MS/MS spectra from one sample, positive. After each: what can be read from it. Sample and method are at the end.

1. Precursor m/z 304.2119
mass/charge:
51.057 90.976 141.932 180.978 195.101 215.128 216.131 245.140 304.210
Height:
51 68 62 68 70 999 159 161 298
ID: Ranked ion formulas (unconfirmed): C15H30NO5+ 0.08. Neutral losses: C3H9N to 245.140. Eluted at 1.9 min.

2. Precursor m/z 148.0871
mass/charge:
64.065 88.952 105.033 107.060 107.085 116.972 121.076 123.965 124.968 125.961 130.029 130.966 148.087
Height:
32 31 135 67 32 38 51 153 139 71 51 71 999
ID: Best ion formula, uncertain: C8H10N3+. Possibly formed in the source. Eluted at 2.1 min.

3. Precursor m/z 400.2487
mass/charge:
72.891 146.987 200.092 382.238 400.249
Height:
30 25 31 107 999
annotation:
- - [C9H14NO4+] [C24H32NO3+ loss of H2O] [C24H34NO4+ precursor]
ID: Best ion formula, uncertain: C24H34NO4+. Confidence 0.52. Eluted at 2.1 min.

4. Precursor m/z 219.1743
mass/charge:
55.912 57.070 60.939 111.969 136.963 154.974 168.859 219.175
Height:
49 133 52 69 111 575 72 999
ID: Best ion formula, uncertain: C15H23O+. This ion alone may not settle the call. Eluted at 2.2 min.

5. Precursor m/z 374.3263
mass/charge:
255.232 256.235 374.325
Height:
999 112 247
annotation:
[C16H31O2+ loss of C5H13NO2] - [C21H44NO4+ precursor]
ID: [M]+ of C21H44NO4; a weak lead is bis(2-hydroxyethyl)-methyl-(2-tetradecanoyloxyethyl)azanium, CCCCCCCCCCCCCC(=O)OCC[N+](C)(CCO)CCO or something close to it. Confidence 0.60. Eluted at 2.6 min.
Candidates for C21H44NO4 [M]+, with the chance of each: bis(2-hydroxyethyl)-methyl-(2-tetradecanoyloxyethyl)azanium, CCCCCCCCCCCCCC(=O)OCC[N+](C)(CCO)CCO 0.60; something else 0.40

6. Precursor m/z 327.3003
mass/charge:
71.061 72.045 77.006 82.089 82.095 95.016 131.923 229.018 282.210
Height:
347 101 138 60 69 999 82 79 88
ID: Best ion formula, uncertain: C19H39N2O2+. Some main peaks are unassigned, so the spectrum may be mixed. Eluted at 2.7 min.

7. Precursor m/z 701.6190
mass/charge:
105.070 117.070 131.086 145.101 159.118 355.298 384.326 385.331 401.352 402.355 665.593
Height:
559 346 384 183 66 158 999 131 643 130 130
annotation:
[C8H9+] [C9H9+] [C10H11+] [C11H13+] [C12H15+] [C25H39O+] [C26H42NO+] - [C26H45N2O+] - -
ID: [M+H]+ of C44H80N2O4; a weak lead is CCCCCCC(O)CCCCCCCCCCC(=O)NCc1cccc(CNC(=O)CCCCCCCCCCC(O)CCCCCC)c1 or something close to it. Likely class: Fatty Acyls. Confidence 0.53. Eluted at 3.0 min.
Candidates for C44H80N2O4 [M+H]+, with the chance of each: CCCCCCC(O)CCCCCCCCCCC(=O)NCc1cccc(CNC(=O)CCCCCCCCCCC(O)CCCCCC)c1 0.53; something else 0.47

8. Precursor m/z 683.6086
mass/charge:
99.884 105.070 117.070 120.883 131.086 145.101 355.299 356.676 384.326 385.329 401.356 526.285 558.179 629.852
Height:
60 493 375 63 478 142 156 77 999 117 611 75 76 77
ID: Unknown. Eluted at 3.0 min.

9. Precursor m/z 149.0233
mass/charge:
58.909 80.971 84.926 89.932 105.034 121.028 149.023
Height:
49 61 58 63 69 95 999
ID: Composition C8H5O3+; not identified further. Eluted at 3.3 min.

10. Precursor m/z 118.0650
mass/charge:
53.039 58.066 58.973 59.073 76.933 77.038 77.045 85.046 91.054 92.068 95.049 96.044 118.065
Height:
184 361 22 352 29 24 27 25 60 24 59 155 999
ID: Composition C8H8N+; not identified further. Eluted at 5.8 min.

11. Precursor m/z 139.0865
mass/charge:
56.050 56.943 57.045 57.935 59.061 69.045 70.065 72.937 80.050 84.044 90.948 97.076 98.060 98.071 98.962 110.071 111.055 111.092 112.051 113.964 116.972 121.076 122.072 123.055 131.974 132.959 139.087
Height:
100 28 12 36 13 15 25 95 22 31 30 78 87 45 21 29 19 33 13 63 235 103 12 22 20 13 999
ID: Composition C7H11N2O+; not identified further. Eluted at 5.8 min.

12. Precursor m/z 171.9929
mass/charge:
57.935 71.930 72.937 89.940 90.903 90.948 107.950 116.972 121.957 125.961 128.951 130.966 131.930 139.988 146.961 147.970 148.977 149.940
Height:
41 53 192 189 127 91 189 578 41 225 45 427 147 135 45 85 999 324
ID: Reads as inorganic or metal-containing ion. Confidence 0.80. Eluted at 6.0 min.

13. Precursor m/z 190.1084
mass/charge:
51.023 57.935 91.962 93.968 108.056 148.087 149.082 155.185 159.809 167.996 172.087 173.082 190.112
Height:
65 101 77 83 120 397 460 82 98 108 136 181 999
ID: Neutral losses: NH3 to 173.082. Eluted at 6.0 min.

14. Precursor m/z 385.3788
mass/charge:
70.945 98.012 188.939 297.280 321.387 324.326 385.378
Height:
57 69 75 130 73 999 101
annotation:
- - - [C19H37O2+ loss of C4H12N2] - [C21H42NO+ loss of C2H7NO] [C23H49N2O2+ precursor]
ID: Best ion formula, uncertain: C23H49N2O2+. Confidence 0.63. Eluted at 10.5 min.
Candidates for C23H48N2O2 [M+H]+, with the chance of each: N,N-dimethyl-3-(octadecanoylamino)propan-1-amine oxide, CCCCCCCCCCCCCCCCCC(=O)NCCC[N+](C)(C)[O-] 0.31; something else 0.69

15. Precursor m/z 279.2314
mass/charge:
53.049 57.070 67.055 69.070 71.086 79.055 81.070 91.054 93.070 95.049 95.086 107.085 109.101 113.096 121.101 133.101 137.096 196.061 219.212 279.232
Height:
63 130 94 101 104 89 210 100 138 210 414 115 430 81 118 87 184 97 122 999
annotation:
- [C4H9+] [C5H7+] [C5H9+] [C5H11+] [C6H7+] [C6H9+ loss of C12H22O2] [C7H7+ loss of C11H24O2] [C7H9+ loss of C11H22O2] [C6H7O+ loss of C12H24O] [C7H11+ loss of C11H20O2] [C8H11+ loss of C10H20O2] [C8H13+ loss of C10H18O2] [C7H13O+ loss of C11H18O] [C9H13+ loss of C9H18O2] [C10H13+ loss of C8H18O2] [C9H13O+ loss of C9H18O] - - [C18H31O2+ precursor]
ID: Composition C18H31O2+; not identified further. Likely class: Fatty Acyls. Confidence 1.00. Eluted at 10.5 min.

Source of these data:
MS platform: Q Exactive
Study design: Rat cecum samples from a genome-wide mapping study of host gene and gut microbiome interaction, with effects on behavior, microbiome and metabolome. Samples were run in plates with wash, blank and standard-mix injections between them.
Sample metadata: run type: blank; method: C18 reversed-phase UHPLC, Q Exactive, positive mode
Study: SEED - Rat Cecum
Keywords: SEED, CMI, rat, cecum
Repository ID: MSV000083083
